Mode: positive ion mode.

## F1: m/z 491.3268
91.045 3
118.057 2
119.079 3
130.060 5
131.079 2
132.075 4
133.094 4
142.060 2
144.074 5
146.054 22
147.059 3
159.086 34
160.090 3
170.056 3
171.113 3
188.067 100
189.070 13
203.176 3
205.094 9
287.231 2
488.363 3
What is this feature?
Tentative composition C31H43N2O3+. A better scan would help confirm this. Some main peaks are unassigned, so the spectrum may be mixed. Retention 7.8 min.

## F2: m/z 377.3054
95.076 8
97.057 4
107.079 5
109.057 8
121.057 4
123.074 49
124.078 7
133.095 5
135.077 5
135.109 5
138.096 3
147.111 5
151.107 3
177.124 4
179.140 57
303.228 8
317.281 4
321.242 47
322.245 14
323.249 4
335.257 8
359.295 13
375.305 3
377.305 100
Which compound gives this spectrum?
Tentative composition C24H41O3+. A better scan would help confirm this. Retention 7.9 min.

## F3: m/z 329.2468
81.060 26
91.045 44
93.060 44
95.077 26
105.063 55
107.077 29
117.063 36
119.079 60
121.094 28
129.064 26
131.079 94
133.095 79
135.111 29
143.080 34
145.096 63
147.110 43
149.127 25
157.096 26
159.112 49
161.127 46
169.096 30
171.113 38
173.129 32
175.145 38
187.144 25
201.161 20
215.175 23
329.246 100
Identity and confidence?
Tentative composition C22H33O2+. A better scan would help confirm this. Some main peaks are unassigned, so the spectrum may be mixed. Retention 7.9 min.

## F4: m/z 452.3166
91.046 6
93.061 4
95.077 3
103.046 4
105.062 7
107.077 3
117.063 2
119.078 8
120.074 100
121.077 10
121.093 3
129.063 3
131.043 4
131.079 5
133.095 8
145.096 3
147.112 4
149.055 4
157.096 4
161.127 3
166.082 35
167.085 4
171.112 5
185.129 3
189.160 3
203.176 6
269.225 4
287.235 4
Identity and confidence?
Tentative composition C29H42NO3+. A better scan would help confirm this. Some main peaks are unassigned, so the spectrum may be mixed. Retention 8.0 min.

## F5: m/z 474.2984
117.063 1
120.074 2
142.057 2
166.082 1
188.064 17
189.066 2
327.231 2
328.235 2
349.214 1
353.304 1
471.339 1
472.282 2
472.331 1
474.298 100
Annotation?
Tentative composition C29H41NNaO3+. Retention 8.0 min.

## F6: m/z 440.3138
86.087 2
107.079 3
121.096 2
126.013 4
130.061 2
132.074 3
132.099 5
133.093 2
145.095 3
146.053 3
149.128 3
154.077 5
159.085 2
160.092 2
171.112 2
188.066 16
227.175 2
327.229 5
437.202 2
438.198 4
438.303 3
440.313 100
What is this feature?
Ion formula C26H43NNaO3+; adduct and structure open. This ion alone may not settle the call. Retention 8.1 min.

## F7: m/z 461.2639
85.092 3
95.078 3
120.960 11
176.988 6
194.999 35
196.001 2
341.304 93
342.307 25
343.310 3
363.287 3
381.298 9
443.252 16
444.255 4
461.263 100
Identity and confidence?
Fragment formulas: 443.252 C21H41NaO6P+, 381.298 C21H42NaO4+. Ion formula C21H43NaO7P+; adduct and structure open. Retention 8.4 min.

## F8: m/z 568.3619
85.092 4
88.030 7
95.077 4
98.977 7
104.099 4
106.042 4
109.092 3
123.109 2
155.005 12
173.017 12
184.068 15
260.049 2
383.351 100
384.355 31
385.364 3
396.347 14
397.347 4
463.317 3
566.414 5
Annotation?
Main product ions: 396.347 C24H46NO3+, 383.351 C24H47O3+. Tentatively the lipid LPS 21:0 (C27H54NO9P, [M+H]+). Retention 8.6 min.

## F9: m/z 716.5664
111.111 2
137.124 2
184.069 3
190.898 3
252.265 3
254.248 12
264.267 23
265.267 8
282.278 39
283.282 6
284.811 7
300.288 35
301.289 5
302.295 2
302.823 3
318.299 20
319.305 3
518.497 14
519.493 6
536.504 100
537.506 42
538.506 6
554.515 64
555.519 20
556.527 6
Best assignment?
Tentative composition C40H78NO9+. The call may need more than this one scan. Retention 9.3 min.

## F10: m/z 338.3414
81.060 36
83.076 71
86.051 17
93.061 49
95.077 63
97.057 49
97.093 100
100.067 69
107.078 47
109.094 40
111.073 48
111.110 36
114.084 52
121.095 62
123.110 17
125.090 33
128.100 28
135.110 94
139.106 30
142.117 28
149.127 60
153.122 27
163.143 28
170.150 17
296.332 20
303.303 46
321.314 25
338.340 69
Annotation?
Ion formula C22H44NO+; adduct and structure open. A better scan would help confirm this. Some main peaks are unassigned, so the spectrum may be mixed. Retention 9.5 min.

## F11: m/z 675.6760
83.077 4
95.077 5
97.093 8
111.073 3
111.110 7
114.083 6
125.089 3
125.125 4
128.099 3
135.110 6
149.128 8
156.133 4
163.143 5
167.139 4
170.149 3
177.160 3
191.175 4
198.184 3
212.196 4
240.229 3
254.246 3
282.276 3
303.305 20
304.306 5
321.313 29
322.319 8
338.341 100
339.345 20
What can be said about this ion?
Tentatively the lipid FA 22:1 amide (C22H43NO, [2M+H]+). This ion alone may not settle the call. Retention 9.5 min.

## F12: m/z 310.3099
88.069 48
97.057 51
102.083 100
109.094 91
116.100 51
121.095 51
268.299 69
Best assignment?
Tentative composition C20H40NO+. Some main peaks are unassigned, so the spectrum may be mixed. Retention 9.6 min.

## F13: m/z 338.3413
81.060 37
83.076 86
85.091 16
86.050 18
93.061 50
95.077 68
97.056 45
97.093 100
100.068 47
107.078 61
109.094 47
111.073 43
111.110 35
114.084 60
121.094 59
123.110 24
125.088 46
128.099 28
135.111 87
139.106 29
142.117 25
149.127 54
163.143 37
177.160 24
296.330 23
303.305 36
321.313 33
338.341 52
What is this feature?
Ion formula C22H44NO+; adduct and structure open. A better scan would help confirm this. Some main peaks are unassigned, so the spectrum may be mixed. Retention 10.0 min.

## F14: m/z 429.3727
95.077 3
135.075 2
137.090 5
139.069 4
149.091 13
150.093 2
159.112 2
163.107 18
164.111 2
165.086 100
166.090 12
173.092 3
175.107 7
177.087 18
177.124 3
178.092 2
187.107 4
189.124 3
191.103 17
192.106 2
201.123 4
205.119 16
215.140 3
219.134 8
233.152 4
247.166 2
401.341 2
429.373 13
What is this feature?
Ion formula C29H49O2+; adduct and structure open. A better scan would help confirm this. Some main peaks are unassigned, so the spectrum may be mixed. Retention 10.2 min.

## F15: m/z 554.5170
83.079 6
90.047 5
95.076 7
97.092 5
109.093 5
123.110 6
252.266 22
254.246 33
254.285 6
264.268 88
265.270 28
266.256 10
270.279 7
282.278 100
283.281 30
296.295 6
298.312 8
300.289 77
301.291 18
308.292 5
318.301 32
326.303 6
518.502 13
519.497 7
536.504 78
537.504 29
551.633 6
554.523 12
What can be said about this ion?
C34H68NO4+; most likely C34H67NO4 as [M+H]+. No structure assigned. A better scan would help confirm this. Retention 10.3 min.

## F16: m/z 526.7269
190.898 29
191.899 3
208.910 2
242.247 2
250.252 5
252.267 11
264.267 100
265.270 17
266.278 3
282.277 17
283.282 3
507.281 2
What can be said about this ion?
Reads as inorganic or metal-containing ion. A better scan would help confirm this. Retention 10.7 min.

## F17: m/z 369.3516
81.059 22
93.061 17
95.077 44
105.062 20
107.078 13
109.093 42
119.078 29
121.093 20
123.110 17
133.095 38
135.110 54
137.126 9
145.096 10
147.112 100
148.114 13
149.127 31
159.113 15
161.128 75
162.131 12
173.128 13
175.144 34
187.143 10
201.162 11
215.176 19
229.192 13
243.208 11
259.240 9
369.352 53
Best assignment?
Ion formula C27H45+; adduct and structure open. Some main peaks are unassigned, so the spectrum may be mixed. Retention 10.9 min.

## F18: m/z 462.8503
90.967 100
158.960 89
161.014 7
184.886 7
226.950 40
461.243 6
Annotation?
Reads as inorganic or metal-containing ion. Retention 11.1 min.

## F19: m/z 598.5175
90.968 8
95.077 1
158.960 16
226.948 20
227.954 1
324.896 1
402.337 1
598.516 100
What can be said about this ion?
Reads as inorganic or metal-containing ion. Retention 11.1 min.

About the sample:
Organism: Kyphosus vaigiensis
MS platform: maXis
Preparation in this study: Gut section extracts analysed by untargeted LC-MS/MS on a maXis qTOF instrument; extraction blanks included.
Setting: farmed
Material: gut (foregut or midgut)
Treatment: Gracilaria diet
Title: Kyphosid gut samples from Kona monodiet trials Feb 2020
Tags: fish, seaweed, digestion, metabolomics
MassIVE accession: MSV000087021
